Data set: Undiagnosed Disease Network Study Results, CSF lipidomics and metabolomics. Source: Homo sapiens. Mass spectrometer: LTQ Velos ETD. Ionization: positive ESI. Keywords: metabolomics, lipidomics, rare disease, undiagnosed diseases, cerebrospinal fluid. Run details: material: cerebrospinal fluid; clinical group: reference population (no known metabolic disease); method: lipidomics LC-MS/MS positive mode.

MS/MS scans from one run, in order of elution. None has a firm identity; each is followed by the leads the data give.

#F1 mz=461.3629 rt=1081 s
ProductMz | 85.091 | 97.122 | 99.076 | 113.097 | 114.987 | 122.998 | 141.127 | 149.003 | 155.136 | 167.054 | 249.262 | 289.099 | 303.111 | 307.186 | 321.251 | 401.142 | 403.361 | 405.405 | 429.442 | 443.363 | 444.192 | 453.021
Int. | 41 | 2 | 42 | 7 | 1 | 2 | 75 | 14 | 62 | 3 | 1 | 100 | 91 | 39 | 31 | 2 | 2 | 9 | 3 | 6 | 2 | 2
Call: Ion formula C29H49O4+; adduct and structure open. This scan alone may not settle the call. Much of the strong signal is not assigned to this ion.

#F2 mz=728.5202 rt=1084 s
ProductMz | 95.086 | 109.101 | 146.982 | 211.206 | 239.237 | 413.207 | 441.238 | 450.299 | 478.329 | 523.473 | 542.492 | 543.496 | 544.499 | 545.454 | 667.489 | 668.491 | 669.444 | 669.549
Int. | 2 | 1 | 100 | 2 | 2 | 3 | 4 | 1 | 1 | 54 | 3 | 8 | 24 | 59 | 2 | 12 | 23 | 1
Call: Likely formula C38H76NO8P ([M+Na]+, ion C38H76NNaO8P+). Class: Glycerophospholipids.
Annotated peaks: 545.454 C33H62NaO4+; 523.473 C33H63O4+; 146.982 C2H5NaO4P+

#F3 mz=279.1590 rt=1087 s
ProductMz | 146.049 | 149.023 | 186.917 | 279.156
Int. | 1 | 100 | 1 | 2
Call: Likely formula C16H22O4 ([M+H]+, ion C16H23O4+). Class: Benzene and substituted derivatives.
Structure candidates for C16H22O4 [M+H]+, most likely first: Dibutyl phthalate, CCCCOC(=O)c1ccccc1C(=O)OCCCC (34%); Octyl hydrogen phthalate, CCCCCCCCOC(=O)c1ccccc1C(=O)O (6%); Diisobutyl phthalate, CC(C)COC(=O)c1ccccc1C(=O)OCC(C)C (5%); none of these (55%)
Annotated peaks: 149.023 C8H5O3+

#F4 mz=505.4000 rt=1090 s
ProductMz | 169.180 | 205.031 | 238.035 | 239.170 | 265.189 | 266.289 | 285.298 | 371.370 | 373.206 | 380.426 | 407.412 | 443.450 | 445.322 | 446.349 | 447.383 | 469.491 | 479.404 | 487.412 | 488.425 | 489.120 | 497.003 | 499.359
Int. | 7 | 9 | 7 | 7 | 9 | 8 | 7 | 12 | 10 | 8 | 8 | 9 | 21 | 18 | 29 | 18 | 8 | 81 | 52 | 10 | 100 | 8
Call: Best ion formula, uncertain: C30H53N2O4+. This scan alone may not settle the call.

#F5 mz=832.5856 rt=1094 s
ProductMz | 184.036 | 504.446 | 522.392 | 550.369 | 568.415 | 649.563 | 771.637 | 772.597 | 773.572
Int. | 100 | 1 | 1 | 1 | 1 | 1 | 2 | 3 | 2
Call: Likely formula C48H82NO8P ([M+H]+, ion C48H83NO8P+). This scan alone may not settle the call.
Annotated peaks: 184.036 C4H11NO5P+

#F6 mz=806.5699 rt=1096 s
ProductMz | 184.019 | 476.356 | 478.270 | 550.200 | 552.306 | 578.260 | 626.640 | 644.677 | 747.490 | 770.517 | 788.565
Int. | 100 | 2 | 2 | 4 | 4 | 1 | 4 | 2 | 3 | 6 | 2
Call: Ion formula C46H81NO8P+; adduct and structure open. This scan alone may not settle the call. Much of the strong signal is not assigned to this ion.

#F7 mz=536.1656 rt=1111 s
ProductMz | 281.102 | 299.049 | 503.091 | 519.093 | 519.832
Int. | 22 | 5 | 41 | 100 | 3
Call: Reads as siloxane background ion. This scan alone may not settle the call.

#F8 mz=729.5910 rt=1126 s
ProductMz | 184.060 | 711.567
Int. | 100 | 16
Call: Ion formula C41H82N2O6P+; adduct and structure open. This scan alone may not settle the call.
